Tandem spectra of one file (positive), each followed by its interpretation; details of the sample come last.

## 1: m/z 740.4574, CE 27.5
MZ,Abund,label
55.0551,187,C4H7+
57.0344,90,C3H5O+
67.0551,432,C5H7+
69.0706,126,C5H9+
71.0498,38,
79.0549,404,C6H7+
81.0705,417,C6H9+
83.0498,41,C5H7O+
83.0862,108,C6H11+
91.0548,156,C7H7+
93.0704,554,C7H9+
95.0497,89,C6H7O+
95.0860,562,C7H11+
97.0288,41,C5H5O2+
97.0654,49,C6H9O+
105.0702,151,C8H9+
107.0495,86,C7H7O+
107.0859,358,C8H11+
109.1016,132,C8H13+
117.0703,94,C9H9+
119.0859,153,C9H11+
121.0652,62,C8H9O+
121.1014,225,C9H13+
131.0860,52,C10H11+
133.1011,51,C10H13+
135.1169,524,C10H15+
145.1012,279,C11H13+
163.1118,608,C11H15O+
181.1223,109,C11H17O2+
227.1278,783,C12H19O4+
243.2113,37,
261.2211,78,C18H29O+
283.1539,975,C15H23O5+
335.2578,1000,C21H35O3+
543.3682,881,C33H51O6+
544.3696,55,
-> Best ion formula, uncertain: C39H66NO12+.

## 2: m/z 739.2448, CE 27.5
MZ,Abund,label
70.0659,13,
71.0499,34,
81.0341,10,
85.0291,42,C4H5O2+
153.0182,13,
165.0911,36,
207.0653,10,
242.0575,79,
270.0522,87,
285.0757,1000,C16H13O5+
286.0792,18,
447.1288,13,
593.1868,43,C28H33O14+
-> [M+H]+ of C34H42O18; a weak lead is COc1cc(O)c2c(=O)cc(-c3ccc(OC4OC(COC5OC(C)C(O)C(O)C5O)C(O)C(O)C4OC4OC(C)C(O)C(O)C4O)cc3)oc2c1 or something close to it. Class: Flavonoids.
Chance of each structure for C34H42O18 [M+H]+: COc1ccc(-c2cc(=O)c3c(O)cc(OC4OC(COC5OC(C)C(O)C(O)C5O)C(O)C(O)C4OC4OC(C)C(O)C(O)C4O)cc3o2)cc1 (0.30); COc1cc(O)c2c(=O)cc(-c3ccc(OC4OC(COC5OC(C)C(O)C(O)C5O)C(O)C(O)C4OC4OC(C)C(O)C(O)C4O)cc3)oc2c1 (0.07); something else (0.63)

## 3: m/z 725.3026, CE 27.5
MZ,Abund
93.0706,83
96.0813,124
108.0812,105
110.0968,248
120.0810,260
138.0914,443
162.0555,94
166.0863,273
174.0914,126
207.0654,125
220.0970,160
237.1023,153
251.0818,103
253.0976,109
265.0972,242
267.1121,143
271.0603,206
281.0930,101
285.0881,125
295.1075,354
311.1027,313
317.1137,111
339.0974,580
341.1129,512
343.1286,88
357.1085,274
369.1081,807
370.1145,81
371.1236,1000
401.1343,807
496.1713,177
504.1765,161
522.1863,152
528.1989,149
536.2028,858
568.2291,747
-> Small ions: 138.0914 C8H12NO+, 120.0810 C8H10N+, 110.0968 C7H12N+, 108.0812 C7H10N+, 96.0813 C6H10N+.

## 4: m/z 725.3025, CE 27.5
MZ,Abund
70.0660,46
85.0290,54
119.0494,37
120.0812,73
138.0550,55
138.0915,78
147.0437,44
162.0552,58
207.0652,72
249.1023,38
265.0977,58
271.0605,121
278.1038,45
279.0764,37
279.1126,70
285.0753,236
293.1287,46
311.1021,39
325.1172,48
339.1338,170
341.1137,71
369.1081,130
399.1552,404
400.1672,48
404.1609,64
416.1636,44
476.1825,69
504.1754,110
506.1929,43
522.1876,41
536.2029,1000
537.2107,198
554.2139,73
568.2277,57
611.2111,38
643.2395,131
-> Small ions: 138.0915 C8H12NO+, 138.0550 C7H8NO2+, 120.0812 C8H10N+.

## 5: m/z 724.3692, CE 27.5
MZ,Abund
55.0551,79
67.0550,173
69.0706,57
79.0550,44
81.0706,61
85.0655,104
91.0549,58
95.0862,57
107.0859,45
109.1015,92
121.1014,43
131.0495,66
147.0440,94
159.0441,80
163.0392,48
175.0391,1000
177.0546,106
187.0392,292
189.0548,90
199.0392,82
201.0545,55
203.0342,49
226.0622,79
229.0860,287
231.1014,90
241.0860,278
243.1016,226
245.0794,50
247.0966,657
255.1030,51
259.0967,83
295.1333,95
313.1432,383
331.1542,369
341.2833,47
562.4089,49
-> Small ions: 109.1015 C8H13+. Ranked ion formulas (unconfirmed): C40H54NO11+ 0.47.

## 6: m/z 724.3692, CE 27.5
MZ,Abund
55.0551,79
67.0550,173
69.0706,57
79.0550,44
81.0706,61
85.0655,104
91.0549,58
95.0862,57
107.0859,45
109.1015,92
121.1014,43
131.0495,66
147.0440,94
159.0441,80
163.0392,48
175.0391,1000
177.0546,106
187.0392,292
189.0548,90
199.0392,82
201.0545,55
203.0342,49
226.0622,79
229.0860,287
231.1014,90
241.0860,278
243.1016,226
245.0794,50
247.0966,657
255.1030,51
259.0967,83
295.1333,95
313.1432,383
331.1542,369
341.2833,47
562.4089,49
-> Small ions: 109.1015 C8H13+. Ranked ion formulas (unconfirmed): C40H54NO11+ 0.47.

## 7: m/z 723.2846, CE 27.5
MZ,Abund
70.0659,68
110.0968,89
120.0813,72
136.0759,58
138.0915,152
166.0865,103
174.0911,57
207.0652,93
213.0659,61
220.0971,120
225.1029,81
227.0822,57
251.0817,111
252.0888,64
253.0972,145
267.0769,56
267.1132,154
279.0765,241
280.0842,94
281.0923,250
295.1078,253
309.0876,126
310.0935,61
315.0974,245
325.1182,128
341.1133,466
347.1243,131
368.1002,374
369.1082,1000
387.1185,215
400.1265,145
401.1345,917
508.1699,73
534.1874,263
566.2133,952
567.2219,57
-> Small ions: 174.0911 C11H12NO+, 166.0865 C9H12NO2+, 138.0915 C8H12NO+, 136.0759 C8H10NO+, 120.0813 C8H10N+, 110.0968 C7H12N+.

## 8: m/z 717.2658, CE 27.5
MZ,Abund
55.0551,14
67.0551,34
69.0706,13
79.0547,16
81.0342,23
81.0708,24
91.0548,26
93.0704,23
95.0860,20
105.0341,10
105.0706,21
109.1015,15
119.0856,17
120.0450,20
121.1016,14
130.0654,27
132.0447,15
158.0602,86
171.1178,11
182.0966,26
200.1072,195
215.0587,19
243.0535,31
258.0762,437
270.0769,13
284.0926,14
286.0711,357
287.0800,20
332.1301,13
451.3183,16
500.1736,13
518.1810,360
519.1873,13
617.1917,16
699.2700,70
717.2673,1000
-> Small ions: 130.0654 C9H8N+, 93.0704 C7H9+, 91.0548 C7H7+. Ranked ion formulas (unconfirmed): C38H41N2O12+ 0.11.

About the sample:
Study organism: Citrus trifoliata
Mass spectrometer: Q Exactive
Study: Reference metabolome of Citrus trifoliata, several tissues, redundant spectra removed
